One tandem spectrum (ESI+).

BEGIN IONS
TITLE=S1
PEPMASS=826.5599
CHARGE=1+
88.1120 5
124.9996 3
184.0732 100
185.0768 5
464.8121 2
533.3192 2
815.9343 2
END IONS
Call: Best ion formula, uncertain: C45H81NO10P+. Class: Glycerophospholipids. A better scan would help confirm this. tR 331 s. CE 30.
Annotated peaks: 88.1120 C5H14N+; 184.0732 C5H15NO4P+
Candidates for C45H80NO10P [M+H]+, with the chance of each: CCCCCCCCCCCCCCCCC(=O)OCC(COP(=O)([O-])OCC[N+](C)(C)C)OC(=O)CCCC=CCC1C=CC(=O)C1C=CC(O)CCCCC: 0.08; CCCCCCCCCCCCCCCCC(=O)OC(COC(=O)CCCC=CCC1C=CC(=O)C1C=CC(O)CCCCC)COP(=O)([O-])OCC[N+](C)(C)C: 0.04; none of these: 0.88

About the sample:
MS platform: Thermo Orbitrap ID-X Tribrid
Run type: pooled QC
Method: positive mode lipidomics, C18
This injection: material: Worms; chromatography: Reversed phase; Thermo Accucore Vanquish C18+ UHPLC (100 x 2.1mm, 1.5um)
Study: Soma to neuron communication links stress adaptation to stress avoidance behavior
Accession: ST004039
